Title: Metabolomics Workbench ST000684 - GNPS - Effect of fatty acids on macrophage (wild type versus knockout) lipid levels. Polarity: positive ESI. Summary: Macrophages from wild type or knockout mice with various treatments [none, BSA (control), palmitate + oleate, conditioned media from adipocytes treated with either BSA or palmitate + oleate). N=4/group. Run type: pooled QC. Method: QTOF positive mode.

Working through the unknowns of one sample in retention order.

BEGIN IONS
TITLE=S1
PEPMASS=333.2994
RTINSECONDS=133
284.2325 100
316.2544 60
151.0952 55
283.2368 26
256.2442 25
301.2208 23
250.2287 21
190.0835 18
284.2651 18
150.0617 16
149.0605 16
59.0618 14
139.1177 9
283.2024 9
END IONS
Ion formula probably C19H41O4+. Another ion of the same compound would help confirm this.

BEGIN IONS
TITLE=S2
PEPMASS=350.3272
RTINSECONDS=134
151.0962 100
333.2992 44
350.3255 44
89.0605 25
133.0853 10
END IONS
Tentatively 2-[2-(2-tridecoxyethoxy)ethoxy]ethanol, CCCCCCCCCCCCCOCCOCCOCCO or a related isomer (C19H40O4, [M+NH4]+).
Fragment ions: 151.0962 C6H15O4+; 333.2992 C19H41O4+; 350.3255 precursor
Candidates for C19H40O4 [M+NH4]+, with the chance of each: 2-[2-(2-tridecoxyethoxy)ethoxy]ethanol, CCCCCCCCCCCCCOCCOCCOCCO 51%; other 49%

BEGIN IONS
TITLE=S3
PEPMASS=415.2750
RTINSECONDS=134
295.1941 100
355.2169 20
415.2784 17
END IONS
Formula candidates: C28H35N2O+ (score 0.82, explains 79%). The first would be C28H34N2O as [M+H]+. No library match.

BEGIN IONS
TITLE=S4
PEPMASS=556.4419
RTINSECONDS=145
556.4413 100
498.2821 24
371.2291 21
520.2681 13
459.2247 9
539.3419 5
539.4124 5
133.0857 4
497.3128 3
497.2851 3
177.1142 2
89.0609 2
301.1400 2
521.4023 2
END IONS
Likely formula C28H58O9 ([M+NH4]+, ion C28H62NO9+).

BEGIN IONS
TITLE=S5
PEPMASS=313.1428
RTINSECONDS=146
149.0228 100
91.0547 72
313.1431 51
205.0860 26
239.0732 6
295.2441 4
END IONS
Formula candidates: C19H21O4+ (score 0.74, explains 48%). The first would be C19H20O4 as [M+H]+. Assuming C19H21O4+: assigned ions: 205.0860 C12H13O3+, 149.0228 C8H5O3+, 91.0547 C7H7+. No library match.

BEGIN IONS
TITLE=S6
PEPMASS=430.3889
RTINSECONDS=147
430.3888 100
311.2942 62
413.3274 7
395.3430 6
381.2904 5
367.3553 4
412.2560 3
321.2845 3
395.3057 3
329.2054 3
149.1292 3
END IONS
Ion formula probably C25H52NO4+.
Fragment ions: 311.2942 C20H39O2+; 367.3553 C24H47O2+; 430.3888 precursor

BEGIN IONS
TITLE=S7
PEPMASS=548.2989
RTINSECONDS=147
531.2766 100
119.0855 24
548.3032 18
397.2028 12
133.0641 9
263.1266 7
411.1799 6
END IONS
Likely formula C33H38O6 ([M+NH4]+, ion C33H42NO6+).
Fragment ions: 119.0855 C9H11+; 133.0641 C9H9O+; 263.1266 C15H19O4+; 411.1799 C24H27O6+; 531.2766 C33H39O6+; 548.3032 precursor

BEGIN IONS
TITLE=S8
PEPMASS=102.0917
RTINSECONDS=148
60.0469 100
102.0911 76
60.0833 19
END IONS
Ion formula probably C5H12NO+.

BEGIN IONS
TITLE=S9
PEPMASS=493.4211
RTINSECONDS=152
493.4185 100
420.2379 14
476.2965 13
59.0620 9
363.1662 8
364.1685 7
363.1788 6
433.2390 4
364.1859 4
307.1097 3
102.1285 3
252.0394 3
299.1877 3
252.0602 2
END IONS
Ion formula C26H57N2O6+; adduct and structure open. Another ion of the same compound would help confirm this.

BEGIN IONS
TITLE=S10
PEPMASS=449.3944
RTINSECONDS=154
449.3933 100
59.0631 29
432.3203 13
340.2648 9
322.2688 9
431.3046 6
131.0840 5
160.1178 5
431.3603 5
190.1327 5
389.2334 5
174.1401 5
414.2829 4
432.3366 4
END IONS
Ion formula C24H53N2O5+; adduct and structure open. Another ion of the same compound would help confirm this.

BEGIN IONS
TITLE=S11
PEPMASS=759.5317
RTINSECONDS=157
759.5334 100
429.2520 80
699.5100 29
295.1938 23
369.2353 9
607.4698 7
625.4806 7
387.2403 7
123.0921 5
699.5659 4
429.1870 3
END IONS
Losses from the precursor: C2H4O2 to 699.5100. Small ions: 123.0921 C7H11N2+. Formula: undetermined. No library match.

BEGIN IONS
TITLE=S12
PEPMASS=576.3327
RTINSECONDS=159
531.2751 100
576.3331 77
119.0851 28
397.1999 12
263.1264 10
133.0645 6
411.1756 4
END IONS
Losses from the precursor: C2H7N to 531.2751. Small ions: 119.0851 C9H11+. Formula: undetermined. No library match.

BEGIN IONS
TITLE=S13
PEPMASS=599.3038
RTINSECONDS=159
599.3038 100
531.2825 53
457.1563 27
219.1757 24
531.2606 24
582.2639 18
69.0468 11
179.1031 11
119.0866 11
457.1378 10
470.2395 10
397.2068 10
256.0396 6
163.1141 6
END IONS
Formula candidates: C33H42F3N4OS+ (score 0.09, explains 84%). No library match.

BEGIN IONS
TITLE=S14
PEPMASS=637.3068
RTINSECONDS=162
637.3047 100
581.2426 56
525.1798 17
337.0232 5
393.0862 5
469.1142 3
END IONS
Ion formula probably C33H51O8P2+. Another ion of the same compound would help confirm this.
Fragment ions: 337.0232 C11H15O8P2+; 393.0862 C15H23O8P2+; 525.1798 C25H35O8P2+; 581.2426 C29H43O8P2+; 637.3047 precursor

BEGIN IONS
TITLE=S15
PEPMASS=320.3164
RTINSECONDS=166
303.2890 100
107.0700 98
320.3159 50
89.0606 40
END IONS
Tentatively 2-(2-tetradecoxyethoxy)ethanol, CCCCCCCCCCCCCCOCCOCCO or a related isomer (C18H38O3, [M+NH4]+).
Fragment ions: 107.0700 C4H11O3+; 303.2890 C18H39O3+; 320.3159 precursor
Candidates for C18H38O3 [M+NH4]+, with the chance of each: 2-(2-tetradecoxyethoxy)ethanol, CCCCCCCCCCCCCCOCCOCCO 62%; other 38%
